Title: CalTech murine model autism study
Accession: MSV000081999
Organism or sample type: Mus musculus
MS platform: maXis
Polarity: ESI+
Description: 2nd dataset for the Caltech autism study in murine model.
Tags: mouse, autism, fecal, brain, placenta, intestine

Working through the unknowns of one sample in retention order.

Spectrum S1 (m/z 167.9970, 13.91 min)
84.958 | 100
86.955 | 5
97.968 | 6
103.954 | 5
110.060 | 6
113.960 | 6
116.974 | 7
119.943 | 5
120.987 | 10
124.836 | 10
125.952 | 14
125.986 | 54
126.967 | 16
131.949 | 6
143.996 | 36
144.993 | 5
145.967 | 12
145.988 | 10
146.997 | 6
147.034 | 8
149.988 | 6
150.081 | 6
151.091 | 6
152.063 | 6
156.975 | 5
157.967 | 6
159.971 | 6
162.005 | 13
Likely inorganic or metal-containing ion. Confidence 0.65.

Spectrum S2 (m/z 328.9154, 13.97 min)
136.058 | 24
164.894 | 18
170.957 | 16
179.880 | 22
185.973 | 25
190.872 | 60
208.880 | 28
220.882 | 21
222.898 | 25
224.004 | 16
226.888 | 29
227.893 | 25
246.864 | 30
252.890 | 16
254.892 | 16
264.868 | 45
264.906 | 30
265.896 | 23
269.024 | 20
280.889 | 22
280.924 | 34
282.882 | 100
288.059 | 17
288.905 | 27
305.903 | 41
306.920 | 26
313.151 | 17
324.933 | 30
Likely inorganic or metal-containing ion. Confidence 0.65.

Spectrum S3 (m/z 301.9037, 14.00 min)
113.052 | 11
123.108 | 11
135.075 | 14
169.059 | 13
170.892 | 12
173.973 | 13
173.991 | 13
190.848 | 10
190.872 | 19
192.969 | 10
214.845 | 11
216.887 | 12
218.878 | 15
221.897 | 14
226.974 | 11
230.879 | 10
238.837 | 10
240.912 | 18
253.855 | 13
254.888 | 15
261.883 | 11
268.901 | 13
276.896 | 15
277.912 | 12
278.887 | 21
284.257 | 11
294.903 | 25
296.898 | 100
Likely inorganic or metal-containing ion. Confidence 0.65.

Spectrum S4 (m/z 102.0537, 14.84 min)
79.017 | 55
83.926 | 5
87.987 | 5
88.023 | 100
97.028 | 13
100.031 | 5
Not annotated.

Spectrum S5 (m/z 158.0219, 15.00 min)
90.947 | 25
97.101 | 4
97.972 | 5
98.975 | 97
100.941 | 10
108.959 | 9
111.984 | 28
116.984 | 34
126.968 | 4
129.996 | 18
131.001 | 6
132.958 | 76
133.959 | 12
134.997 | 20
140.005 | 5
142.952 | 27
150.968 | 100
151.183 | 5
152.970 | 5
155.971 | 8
Likely inorganic or metal-containing ion. Confidence 0.80.

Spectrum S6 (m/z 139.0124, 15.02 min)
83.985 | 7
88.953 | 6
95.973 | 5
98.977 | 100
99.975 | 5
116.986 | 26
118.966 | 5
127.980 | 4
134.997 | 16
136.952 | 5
Likely inorganic or metal-containing ion. Confidence 0.65.

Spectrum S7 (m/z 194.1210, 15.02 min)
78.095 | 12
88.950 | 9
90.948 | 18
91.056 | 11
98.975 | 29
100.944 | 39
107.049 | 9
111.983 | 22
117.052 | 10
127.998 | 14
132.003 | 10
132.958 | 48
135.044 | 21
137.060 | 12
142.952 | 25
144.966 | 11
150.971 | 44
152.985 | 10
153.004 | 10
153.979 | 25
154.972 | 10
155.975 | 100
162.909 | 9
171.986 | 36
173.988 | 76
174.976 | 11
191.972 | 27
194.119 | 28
No confident match or formula.
